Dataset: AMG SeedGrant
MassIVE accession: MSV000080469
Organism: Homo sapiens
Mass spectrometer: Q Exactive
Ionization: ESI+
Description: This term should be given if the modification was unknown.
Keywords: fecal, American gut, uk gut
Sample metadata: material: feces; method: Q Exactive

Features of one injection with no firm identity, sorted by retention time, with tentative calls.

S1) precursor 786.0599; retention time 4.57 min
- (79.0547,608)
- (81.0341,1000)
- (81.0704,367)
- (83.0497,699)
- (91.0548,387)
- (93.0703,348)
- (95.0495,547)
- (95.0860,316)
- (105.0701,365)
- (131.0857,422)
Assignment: Low-mass fragments fit 131.0857 C10H11+, 105.0701 C8H9+, 95.0860 C7H11+, 95.0495 C6H7O+, 93.0703 C7H9+, 91.0548 C7H7+, 83.0497 C5H7O+, 81.0704 C6H9+, 81.0341 C5H5O+, 79.0547 C6H7+. Possible markers: 91.0548 (benzyl or tropylium).

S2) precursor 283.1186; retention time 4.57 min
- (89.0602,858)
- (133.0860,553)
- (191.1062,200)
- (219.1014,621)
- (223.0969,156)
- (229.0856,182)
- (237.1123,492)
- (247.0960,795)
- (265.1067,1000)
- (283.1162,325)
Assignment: Low-mass fragments fit 89.0602 C4H9O2+. Possible markers: 89.0602 (polyethylene glycol unit).

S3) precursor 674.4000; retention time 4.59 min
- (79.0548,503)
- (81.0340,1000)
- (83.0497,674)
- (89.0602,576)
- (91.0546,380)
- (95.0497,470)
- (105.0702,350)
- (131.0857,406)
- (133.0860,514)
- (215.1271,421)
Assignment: Ion formula probably C31H61O15+. The selected precursor is its M+1 isotope peak. Confidence 0.54.

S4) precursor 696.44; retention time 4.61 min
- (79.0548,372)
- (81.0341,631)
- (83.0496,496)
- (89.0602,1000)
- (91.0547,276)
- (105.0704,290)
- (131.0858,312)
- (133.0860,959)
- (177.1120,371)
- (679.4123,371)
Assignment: Low-mass fragments fit 131.0858 C10H11+, 105.0704 C8H9+, 91.0547 C7H7+, 89.0602 C4H9O2+, 83.0496 C5H7O+, 81.0341 C5H5O+, 79.0548 C6H7+. Possible markers: 91.0547 (benzyl or tropylium), 89.0602 (polyethylene glycol unit).

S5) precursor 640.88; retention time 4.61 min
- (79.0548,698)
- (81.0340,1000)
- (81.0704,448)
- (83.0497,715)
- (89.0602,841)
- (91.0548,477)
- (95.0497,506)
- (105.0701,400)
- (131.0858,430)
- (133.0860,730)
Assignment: Low-mass fragments fit 131.0858 C10H11+, 105.0701 C8H9+, 95.0497 C6H7O+, 91.0548 C7H7+, 89.0602 C4H9O2+, 83.0497 C5H7O+, 81.0704 C6H9+, 81.0340 C5H5O+, 79.0548 C6H7+. Possible markers: 91.0548 (benzyl or tropylium), 89.0602 (polyethylene glycol unit).

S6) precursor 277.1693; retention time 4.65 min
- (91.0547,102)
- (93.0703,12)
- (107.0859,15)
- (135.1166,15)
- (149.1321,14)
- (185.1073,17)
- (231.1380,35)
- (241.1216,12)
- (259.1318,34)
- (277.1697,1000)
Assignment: Low-mass fragments fit 107.0859 C8H11+, 93.0703 C7H9+, 91.0547 C7H7+. Possible markers: 91.0547 (benzyl or tropylium).

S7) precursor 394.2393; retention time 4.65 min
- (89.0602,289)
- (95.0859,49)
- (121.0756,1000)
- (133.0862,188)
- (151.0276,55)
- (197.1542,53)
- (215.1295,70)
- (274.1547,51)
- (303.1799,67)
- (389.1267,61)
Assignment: Low-mass fragments fit 121.0756 C7H9N2+, 89.0602 C4H9O2+. Possible markers: 89.0602 (polyethylene glycol unit).

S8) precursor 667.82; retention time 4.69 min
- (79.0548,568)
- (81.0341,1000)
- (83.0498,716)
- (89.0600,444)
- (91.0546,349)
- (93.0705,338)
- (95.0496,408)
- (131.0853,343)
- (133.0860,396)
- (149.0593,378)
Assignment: Low-mass fragments fit 131.0853 C10H11+, 95.0496 C6H7O+, 93.0705 C7H9+, 91.0546 C7H7+, 89.0600 C4H9O2+, 83.0498 C5H7O+, 81.0341 C5H5O+, 79.0548 C6H7+. Possible markers: 91.0546 (benzyl or tropylium), 89.0600 (polyethylene glycol unit).

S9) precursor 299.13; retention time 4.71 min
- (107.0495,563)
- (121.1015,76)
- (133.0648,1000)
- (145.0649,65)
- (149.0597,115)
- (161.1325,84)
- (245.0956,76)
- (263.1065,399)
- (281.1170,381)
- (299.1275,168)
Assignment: Low-mass fragments fit 161.1325 C12H17+, 121.1015 C9H13+, 107.0495 C7H7O+.

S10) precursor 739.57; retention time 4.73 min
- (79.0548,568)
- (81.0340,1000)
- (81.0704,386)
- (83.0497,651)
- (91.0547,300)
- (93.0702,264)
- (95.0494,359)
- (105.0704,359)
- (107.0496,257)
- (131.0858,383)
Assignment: Low-mass fragments fit 131.0858 C10H11+, 107.0496 C7H7O+, 105.0704 C8H9+, 95.0494 C6H7O+, 93.0702 C7H9+, 91.0547 C7H7+, 83.0497 C5H7O+, 81.0704 C6H9+, 81.0340 C5H5O+, 79.0548 C6H7+. Possible markers: 91.0547 (benzyl or tropylium).

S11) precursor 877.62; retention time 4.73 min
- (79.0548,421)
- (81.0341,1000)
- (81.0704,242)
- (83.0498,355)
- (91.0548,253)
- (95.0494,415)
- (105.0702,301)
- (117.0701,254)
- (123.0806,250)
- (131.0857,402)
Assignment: Low-mass fragments fit 131.0857 C10H11+, 123.0806 C8H11O+, 117.0701 C9H9+, 105.0702 C8H9+, 95.0494 C6H7O+, 91.0548 C7H7+, 83.0498 C5H7O+, 81.0704 C6H9+, 81.0341 C5H5O+, 79.0548 C6H7+. Possible markers: 91.0548 (benzyl or tropylium).

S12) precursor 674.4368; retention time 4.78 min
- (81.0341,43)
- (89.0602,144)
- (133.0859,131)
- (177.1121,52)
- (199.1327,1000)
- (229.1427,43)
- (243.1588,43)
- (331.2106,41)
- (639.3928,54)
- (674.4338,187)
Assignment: Low-mass fragments fit 89.0602 C4H9O2+.

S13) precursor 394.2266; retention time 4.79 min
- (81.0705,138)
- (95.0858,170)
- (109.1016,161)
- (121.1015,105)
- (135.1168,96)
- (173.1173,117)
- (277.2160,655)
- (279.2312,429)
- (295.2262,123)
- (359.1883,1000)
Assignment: Low-mass fragments fit 135.1168 C10H15+, 121.1015 C9H13+, 109.1016 C8H13+, 95.0858 C7H11+, 81.0705 C6H9+.

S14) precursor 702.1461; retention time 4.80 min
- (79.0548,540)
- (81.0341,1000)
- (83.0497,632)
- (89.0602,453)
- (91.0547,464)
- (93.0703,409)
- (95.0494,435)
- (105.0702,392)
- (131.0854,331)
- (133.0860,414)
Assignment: Low-mass fragments fit 131.0854 C10H11+, 105.0702 C8H9+, 95.0494 C6H7O+, 93.0703 C7H9+, 91.0547 C7H7+, 89.0602 C4H9O2+, 83.0497 C5H7O+, 81.0341 C5H5O+, 79.0548 C6H7+. Possible markers: 91.0547 (benzyl or tropylium), 89.0602 (polyethylene glycol unit).

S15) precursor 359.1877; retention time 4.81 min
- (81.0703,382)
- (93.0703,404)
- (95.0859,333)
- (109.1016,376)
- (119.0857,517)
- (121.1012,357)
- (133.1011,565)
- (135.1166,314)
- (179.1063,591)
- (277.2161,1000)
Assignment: Low-mass fragments fit 135.1166 C10H15+, 121.1012 C9H13+, 119.0857 C9H11+, 109.1016 C8H13+, 95.0859 C7H11+, 93.0703 C7H9+, 81.0703 C6H9+.

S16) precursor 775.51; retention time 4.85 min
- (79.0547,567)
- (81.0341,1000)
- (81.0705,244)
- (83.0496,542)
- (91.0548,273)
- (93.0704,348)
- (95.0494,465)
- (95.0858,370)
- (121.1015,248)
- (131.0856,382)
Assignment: Low-mass fragments fit 131.0856 C10H11+, 121.1015 C9H13+, 95.0858 C7H11+, 95.0494 C6H7O+, 93.0704 C7H9+, 91.0548 C7H7+, 83.0496 C5H7O+, 81.0705 C6H9+, 81.0341 C5H5O+, 79.0547 C6H7+. Possible markers: 91.0548 (benzyl or tropylium).

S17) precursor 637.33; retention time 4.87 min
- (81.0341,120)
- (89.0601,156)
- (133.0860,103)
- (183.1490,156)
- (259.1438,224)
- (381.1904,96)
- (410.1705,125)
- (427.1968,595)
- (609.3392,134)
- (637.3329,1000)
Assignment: Low-mass fragments fit 89.0601 C4H9O2+, 81.0341 C5H5O+. Possible markers: 89.0601 (polyethylene glycol unit).

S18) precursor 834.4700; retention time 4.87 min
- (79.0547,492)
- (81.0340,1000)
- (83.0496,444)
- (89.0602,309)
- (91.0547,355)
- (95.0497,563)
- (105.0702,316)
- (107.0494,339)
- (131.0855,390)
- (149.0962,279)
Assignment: Low-mass fragments fit 131.0855 C10H11+, 107.0494 C7H7O+, 105.0702 C8H9+, 95.0497 C6H7O+, 91.0547 C7H7+, 89.0602 C4H9O2+, 83.0496 C5H7O+, 81.0340 C5H5O+, 79.0547 C6H7+. Possible markers: 91.0547 (benzyl or tropylium), 89.0602 (polyethylene glycol unit).

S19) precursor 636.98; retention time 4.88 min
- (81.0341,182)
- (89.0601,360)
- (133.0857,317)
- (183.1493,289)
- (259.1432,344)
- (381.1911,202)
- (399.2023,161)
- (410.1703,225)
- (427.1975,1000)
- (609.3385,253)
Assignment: Low-mass fragments fit 89.0601 C4H9O2+, 81.0341 C5H5O+. Possible markers: 89.0601 (polyethylene glycol unit).

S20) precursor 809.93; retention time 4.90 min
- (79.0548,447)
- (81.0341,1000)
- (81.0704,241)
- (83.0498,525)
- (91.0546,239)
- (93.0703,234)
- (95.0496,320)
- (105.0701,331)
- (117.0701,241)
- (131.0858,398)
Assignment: Low-mass fragments fit 131.0858 C10H11+, 117.0701 C9H9+, 105.0701 C8H9+, 95.0496 C6H7O+, 93.0703 C7H9+, 91.0546 C7H7+, 83.0498 C5H7O+, 81.0704 C6H9+, 81.0341 C5H5O+, 79.0548 C6H7+. Possible markers: 91.0546 (benzyl or tropylium).

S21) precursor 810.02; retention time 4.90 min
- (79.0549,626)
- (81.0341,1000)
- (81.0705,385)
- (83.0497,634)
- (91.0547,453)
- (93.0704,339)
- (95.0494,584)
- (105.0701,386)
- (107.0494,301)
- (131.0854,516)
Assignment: Low-mass fragments fit 131.0854 C10H11+, 107.0494 C7H7O+, 105.0701 C8H9+, 95.0494 C6H7O+, 93.0704 C7H9+, 91.0547 C7H7+, 83.0497 C5H7O+, 81.0705 C6H9+, 81.0341 C5H5O+, 79.0549 C6H7+. Possible markers: 91.0547 (benzyl or tropylium).

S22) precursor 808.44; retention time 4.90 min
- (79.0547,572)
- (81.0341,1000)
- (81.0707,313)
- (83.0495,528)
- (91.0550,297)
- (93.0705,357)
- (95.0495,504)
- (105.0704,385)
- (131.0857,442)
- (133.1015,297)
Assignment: Low-mass fragments fit 131.0857 C10H11+, 105.0704 C8H9+, 95.0495 C6H7O+, 93.0705 C7H9+, 91.0550 C7H7+, 83.0495 C5H7O+, 81.0707 C6H9+, 81.0341 C5H5O+, 79.0547 C6H7+. Possible markers: 91.0550 (benzyl or tropylium).

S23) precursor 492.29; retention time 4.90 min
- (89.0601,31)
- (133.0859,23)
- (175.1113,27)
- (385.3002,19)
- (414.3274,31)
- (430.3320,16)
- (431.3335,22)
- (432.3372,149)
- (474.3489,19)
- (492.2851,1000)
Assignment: Low-mass fragments fit 89.0601 C4H9O2+. Possible markers: 89.0601 (polyethylene glycol unit).

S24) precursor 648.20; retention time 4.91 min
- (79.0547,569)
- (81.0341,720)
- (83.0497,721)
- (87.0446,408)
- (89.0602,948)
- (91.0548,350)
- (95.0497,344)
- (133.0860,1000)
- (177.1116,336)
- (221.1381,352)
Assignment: Low-mass fragments fit 95.0497 C6H7O+, 91.0548 C7H7+, 89.0602 C4H9O2+, 87.0446 C4H7O2+, 83.0497 C5H7O+, 81.0341 C5H5O+, 79.0547 C6H7+. Possible markers: 91.0548 (benzyl or tropylium), 89.0602 (polyethylene glycol unit).

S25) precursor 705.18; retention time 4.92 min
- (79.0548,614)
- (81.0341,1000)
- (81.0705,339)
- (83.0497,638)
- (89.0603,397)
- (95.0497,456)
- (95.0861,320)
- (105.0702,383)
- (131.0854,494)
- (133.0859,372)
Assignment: Low-mass fragments fit 131.0854 C10H11+, 105.0702 C8H9+, 95.0861 C7H11+, 95.0497 C6H7O+, 89.0603 C4H9O2+, 83.0497 C5H7O+, 81.0705 C6H9+, 81.0341 C5H5O+, 79.0548 C6H7+. Possible markers: 89.0603 (polyethylene glycol unit).

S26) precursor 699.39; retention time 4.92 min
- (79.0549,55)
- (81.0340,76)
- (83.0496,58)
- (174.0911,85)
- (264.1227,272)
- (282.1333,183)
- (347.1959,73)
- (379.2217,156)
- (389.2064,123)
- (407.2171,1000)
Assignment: Low-mass fragments fit 83.0496 C5H7O+, 81.0340 C5H5O+, 79.0549 C6H7+.

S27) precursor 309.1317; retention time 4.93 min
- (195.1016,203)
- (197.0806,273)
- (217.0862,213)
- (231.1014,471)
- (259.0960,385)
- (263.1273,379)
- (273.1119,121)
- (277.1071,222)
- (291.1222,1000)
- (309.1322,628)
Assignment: Unassigned.

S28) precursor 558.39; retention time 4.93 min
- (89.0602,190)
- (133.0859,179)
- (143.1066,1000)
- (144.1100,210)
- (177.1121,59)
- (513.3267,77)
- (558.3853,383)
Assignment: Low-mass fragments fit 89.0602 C4H9O2+. Possible markers: 89.0602 (polyethylene glycol unit).

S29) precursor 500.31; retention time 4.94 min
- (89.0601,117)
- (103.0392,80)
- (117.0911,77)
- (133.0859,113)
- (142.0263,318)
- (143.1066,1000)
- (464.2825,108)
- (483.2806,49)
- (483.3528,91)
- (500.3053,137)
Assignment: Low-mass fragments fit 117.0911 C6H13O2+, 103.0392 C4H7O3+, 89.0601 C4H9O2+.

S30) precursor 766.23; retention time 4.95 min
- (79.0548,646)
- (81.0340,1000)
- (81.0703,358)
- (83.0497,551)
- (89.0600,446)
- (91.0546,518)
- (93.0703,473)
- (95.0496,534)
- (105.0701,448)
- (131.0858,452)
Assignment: Low-mass fragments fit 131.0858 C10H11+, 105.0701 C8H9+, 95.0496 C6H7O+, 93.0703 C7H9+, 91.0546 C7H7+, 89.0600 C4H9O2+, 83.0497 C5H7O+, 81.0703 C6H9+, 81.0340 C5H5O+, 79.0548 C6H7+. Possible markers: 91.0546 (benzyl or tropylium), 89.0600 (polyethylene glycol unit).

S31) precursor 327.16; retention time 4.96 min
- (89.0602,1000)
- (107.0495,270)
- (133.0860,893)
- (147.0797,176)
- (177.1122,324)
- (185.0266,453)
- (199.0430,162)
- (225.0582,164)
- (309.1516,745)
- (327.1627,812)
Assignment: Low-mass fragments fit 107.0495 C7H7O+, 89.0602 C4H9O2+. Possible markers: 89.0602 (polyethylene glycol unit).

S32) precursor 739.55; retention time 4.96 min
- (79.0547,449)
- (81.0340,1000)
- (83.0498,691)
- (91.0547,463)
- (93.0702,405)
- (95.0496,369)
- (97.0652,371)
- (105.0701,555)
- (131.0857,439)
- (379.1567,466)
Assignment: Low-mass fragments fit 131.0857 C10H11+, 105.0701 C8H9+, 97.0652 C6H9O+, 95.0496 C6H7O+, 93.0702 C7H9+, 91.0547 C7H7+, 83.0498 C5H7O+, 81.0340 C5H5O+, 79.0547 C6H7+. Possible markers: 91.0547 (benzyl or tropylium).

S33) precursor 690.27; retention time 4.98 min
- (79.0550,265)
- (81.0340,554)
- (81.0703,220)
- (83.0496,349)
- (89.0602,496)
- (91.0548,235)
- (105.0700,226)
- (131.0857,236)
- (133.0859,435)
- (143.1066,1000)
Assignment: Low-mass fragments fit 131.0857 C10H11+, 105.0700 C8H9+, 91.0548 C7H7+, 89.0602 C4H9O2+, 83.0496 C5H7O+, 81.0703 C6H9+, 81.0340 C5H5O+, 79.0550 C6H7+. Possible markers: 91.0548 (benzyl or tropylium), 89.0602 (polyethylene glycol unit).

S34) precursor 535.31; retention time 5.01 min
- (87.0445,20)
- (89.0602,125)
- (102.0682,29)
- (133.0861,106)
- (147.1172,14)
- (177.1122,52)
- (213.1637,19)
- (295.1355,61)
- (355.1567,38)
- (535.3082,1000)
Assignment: Low-mass fragments fit 147.1172 C11H15+, 89.0602 C4H9O2+, 87.0445 C4H7O2+. Possible markers: 89.0602 (polyethylene glycol unit).
